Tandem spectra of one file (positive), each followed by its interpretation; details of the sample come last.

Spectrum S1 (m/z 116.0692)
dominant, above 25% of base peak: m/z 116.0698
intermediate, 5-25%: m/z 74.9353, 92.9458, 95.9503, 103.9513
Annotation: Ion formula probably C5H10NO2+. A better scan would help confirm this. Retention time: 13.3 min.

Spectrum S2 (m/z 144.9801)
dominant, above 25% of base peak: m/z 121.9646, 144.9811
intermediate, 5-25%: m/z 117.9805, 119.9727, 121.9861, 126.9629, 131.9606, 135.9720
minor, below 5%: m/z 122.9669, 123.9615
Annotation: Reads as inorganic or metal-containing ion. Estimated probability 0.80. Retention time: 12.8 min.

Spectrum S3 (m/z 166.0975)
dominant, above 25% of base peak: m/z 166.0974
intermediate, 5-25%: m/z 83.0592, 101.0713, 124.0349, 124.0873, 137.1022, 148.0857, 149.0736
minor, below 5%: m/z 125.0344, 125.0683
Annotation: Ion formula C8H12N3O+; adduct and structure open. A better scan would help confirm this. Retention time: 13.4 min.

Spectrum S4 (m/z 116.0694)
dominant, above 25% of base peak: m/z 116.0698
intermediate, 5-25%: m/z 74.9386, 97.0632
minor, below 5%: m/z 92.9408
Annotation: Ion formula probably C5H10NO2+. A better scan would help confirm this. Retention time: 13.3 min.

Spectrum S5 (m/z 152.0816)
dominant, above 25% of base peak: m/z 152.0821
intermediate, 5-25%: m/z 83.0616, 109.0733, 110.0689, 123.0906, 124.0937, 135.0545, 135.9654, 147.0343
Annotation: Ion formula probably C7H10N3O+. Retention time: 13.3 min.

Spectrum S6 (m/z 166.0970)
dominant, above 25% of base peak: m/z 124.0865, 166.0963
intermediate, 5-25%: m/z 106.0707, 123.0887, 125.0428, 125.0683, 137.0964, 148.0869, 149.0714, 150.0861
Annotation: C8H12N3O+; most likely C8H11N3O as [M+H]+. No structure assigned. Retention time: 13.2 min.

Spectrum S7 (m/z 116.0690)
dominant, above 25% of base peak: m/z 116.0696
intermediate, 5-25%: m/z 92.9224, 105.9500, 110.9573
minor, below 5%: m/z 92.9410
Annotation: Ion formula C5H10NO2+; adduct and structure open. A better scan would help confirm this. Retention time: 13.4 min.

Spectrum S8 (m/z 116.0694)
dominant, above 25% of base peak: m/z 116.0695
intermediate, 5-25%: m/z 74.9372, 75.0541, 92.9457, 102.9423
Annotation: Ion formula probably C5H10NO2+. A better scan would help confirm this. Retention time: 13.6 min.

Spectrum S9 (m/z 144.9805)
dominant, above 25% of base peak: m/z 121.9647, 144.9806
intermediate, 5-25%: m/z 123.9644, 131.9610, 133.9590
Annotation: Reads as inorganic or metal-containing ion. Estimated probability 0.80. Retention time: 13.4 min.

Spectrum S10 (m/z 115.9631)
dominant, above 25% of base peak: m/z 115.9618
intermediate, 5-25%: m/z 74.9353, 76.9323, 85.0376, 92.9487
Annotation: Reads as inorganic or metal-containing ion. A better scan would help confirm this. Estimated probability 0.78. Retention time: 12.9 min.

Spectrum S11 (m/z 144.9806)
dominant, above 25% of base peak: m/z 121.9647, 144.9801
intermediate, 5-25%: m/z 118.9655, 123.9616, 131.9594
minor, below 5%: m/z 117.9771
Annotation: Reads as inorganic or metal-containing ion. Estimated probability 0.80. Retention time: 13.4 min.

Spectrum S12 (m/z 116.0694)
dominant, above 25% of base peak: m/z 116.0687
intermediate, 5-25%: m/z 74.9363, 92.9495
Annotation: Ion formula probably C5H10NO2+. Retention time: 13.0 min.

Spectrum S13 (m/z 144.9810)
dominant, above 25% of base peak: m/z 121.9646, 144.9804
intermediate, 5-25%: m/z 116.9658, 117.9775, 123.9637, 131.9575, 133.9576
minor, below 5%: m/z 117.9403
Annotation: Reads as inorganic or metal-containing ion. Estimated probability 0.80. Retention time: 12.8 min.

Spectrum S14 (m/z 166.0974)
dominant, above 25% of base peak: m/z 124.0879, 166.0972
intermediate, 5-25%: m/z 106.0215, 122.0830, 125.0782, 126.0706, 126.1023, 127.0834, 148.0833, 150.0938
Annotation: Ion formula probably C8H12N3O+. A better scan would help confirm this. Retention time: 12.9 min.

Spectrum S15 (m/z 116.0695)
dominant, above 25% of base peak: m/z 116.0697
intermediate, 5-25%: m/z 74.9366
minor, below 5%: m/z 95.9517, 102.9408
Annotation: Ion formula probably C5H10NO2+. A better scan would help confirm this. Retention time: 13.5 min.

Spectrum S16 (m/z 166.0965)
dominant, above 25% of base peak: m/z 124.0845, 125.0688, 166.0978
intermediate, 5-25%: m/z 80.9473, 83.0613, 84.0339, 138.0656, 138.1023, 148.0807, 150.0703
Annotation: Precursor loses C2H4 to 138.0656, C2H2O to 124.0845. Ranked ion formulas (unconfirmed): C8H12N3O+, score 0.20. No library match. Retention time: 13.3 min.

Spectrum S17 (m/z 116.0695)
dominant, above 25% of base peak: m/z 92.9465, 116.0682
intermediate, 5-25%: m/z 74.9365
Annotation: Ion formula probably C5H10NO2+. Retention time: 13.4 min.

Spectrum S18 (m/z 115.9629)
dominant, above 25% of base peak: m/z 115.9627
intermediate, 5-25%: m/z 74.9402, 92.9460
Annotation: Reads as inorganic or metal-containing ion. A better scan would help confirm this. Estimated probability 0.76. Retention time: 13.6 min.

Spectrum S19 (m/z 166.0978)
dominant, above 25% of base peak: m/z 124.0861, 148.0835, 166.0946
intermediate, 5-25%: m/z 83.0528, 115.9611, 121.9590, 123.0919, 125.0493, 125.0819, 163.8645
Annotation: Ion formula C8H12N3O+; adduct and structure open. A better scan would help confirm this. Retention time: 13.3 min.

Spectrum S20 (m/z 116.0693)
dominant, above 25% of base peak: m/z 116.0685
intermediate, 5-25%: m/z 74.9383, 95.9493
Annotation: Ion formula probably C5H10NO2+. A better scan would help confirm this. Retention time: 13.3 min.

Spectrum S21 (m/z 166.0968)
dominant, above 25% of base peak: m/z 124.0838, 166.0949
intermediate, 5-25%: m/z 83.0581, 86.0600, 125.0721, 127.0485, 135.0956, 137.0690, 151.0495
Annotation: Ion formula probably C8H12N3O+. A better scan would help confirm this. Retention time: 13.2 min.

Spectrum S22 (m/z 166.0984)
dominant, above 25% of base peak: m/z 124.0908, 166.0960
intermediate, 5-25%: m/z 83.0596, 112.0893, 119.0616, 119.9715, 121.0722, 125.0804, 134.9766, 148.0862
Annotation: Ion formula probably C8H12N3O+. A better scan would help confirm this. Retention time: 13.2 min.

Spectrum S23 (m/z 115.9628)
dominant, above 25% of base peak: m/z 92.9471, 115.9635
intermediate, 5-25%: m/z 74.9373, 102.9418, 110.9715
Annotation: Reads as inorganic or metal-containing ion. A better scan would help confirm this. Estimated probability 0.78. Retention time: 12.8 min.

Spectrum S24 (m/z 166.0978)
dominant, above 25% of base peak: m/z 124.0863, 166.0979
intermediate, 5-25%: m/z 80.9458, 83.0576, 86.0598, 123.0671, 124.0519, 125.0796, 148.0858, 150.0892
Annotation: Precursor loses H2O to 148.0858, C2H2O to 124.0863. Fragments with one fitting formula: 86.0598 C4H8NO+. No formula scored well. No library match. Retention time: 13.2 min.

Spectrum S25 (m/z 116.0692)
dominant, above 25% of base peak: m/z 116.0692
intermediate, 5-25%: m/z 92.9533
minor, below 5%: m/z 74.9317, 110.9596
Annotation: Ion formula probably C5H10NO2+. A better scan would help confirm this. Retention time: 13.4 min.

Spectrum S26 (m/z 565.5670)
dominant, above 25% of base peak: m/z 282.2770 [C18H36NO+], 310.3116, 327.3365 [C20H43N2O+], 565.5663 [C36H73N2O2+ (precursor)]
intermediate, 5-25%: m/z 281.2970, 283.2829, 299.3024 [C18H39N2O+], 309.3243 [C20H41N2+], 311.3141, 328.3389
Annotation: [M+H]+ of C36H72N2O2; probably N-[2-(hexadecanoylamino)ethyl]octadecanamide, CCCCCCCCCCCCCCCCCC(=O)NCCNC(=O)CCCCCCCCCCCCCCC or a near isomer. Estimated probability 0.72. Retention time: 13.0 min.
Ranked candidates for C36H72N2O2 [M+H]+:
  N-[2-(hexadecanoylamino)ethyl]octadecanamide, CCCCCCCCCCCCCCCCCC(=O)NCCNC(=O)CCCCCCCCCCCCCCC 0.72
  none of these 0.28

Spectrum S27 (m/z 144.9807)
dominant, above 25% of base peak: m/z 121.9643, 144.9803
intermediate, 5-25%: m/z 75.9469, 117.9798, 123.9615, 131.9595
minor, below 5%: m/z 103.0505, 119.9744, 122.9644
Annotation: Reads as inorganic or metal-containing ion. Estimated probability 0.80. Retention time: 13.3 min.

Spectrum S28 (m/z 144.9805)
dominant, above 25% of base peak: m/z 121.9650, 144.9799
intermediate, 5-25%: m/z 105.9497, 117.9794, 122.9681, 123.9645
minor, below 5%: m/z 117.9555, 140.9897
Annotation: Ion formula probably C2H7ClO3P+. A better scan would help confirm this. Some main peaks are unassigned, so the spectrum may be mixed. Retention time: 12.8 min.

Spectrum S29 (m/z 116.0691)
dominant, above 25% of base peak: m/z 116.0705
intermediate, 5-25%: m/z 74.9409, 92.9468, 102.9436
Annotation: Ion formula probably C5H10NO2+. Retention time: 13.4 min.

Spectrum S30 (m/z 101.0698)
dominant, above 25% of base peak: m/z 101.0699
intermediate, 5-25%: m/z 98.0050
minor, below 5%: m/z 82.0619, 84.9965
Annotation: Ion formula probably C4H9N2O+. A better scan would help confirm this. Retention time: 12.8 min.

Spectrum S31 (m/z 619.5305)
dominant, above 25% of base peak: m/z 261.2201 [C18H29O+], 335.2568 [C21H35O3+], 341.3037 [C21H41O3+], 342.3097, 601.5241, 619.5300 [C39H71O5+ (precursor)]
intermediate, 5-25%: m/z 121.0985, 336.2618, 602.5155, 616.5800
Annotation: C39H71O5+; most likely C39H70O5 as [M+H]+. No structure assigned. Likely class: Glycerolipids. Estimated probability 0.96. Retention time: 12.9 min.

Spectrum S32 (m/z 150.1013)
dominant, above 25% of base peak: m/z 150.1008 [C8H12N3+ (precursor)]
intermediate, 5-25%: m/z 92.0493 [C6H6N+], 108.0788 [C7H10N+], 109.0743 [C6H9N2+], 123.0848, 124.0423
Annotation: Ion formula probably C8H12N3+. Estimated probability 0.89. Retention time: 12.9 min.

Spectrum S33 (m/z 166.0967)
dominant, above 25% of base peak: m/z 124.0857 [C6H10N3+], 166.0975 [C8H12N3O+ (precursor)]
intermediate, 5-25%: m/z 80.9459, 83.0588 [C4H7N2+], 84.9490, 98.0595 [C5H8NO+], 125.0828, 126.1034, 127.9643, 144.0671
Annotation: C8H12N3O+; most likely C8H11N3O as [M+H]+. No structure assigned. A better scan would help confirm this. Estimated probability 0.83. Retention time: 13.4 min.
Ranked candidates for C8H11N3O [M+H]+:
  N-(2,5-dimethylpyrimidin-4-yl)acetamide, CC(=O)Nc1nc(C)ncc1C (in silico) 0.08
  CC(=O)Nc1cnc(C)nc1C (in silico) 0.04
  CC(=O)Nc1nc(C)cnc1C (in silico) 0.03
  none of these 0.85

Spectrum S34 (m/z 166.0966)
dominant, above 25% of base peak: m/z 124.0856 [C6H10N3+], 166.0951 [C8H12N3O+ (precursor)]
intermediate, 5-25%: m/z 83.0605 [C4H7N2+], 123.0919 [C7H11N2+], 124.0588, 125.0769, 127.0504, 138.9814, 148.0859 [C8H10N3+], 148.1079
Annotation: Ion formula probably C8H12N3O+. Estimated probability 0.67. Retention time: 13.1 min.
Ranked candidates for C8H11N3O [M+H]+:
  CC(=O)Nc1cc(C)cc(N)n1 (in silico) 0.07
  CC(=O)Nc1c(N)cccc1N (in silico) 0.03
  none of these 0.90

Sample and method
Source: Citrus sinensis
Mass spectrometer: maXis 4G
Preparation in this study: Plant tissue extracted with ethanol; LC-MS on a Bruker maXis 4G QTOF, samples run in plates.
Sample: health: Survivor; genotype: rootstock: Sour Orange; material: Roots; strain: Parson Brown; hlb disease rating: 2.5
Study: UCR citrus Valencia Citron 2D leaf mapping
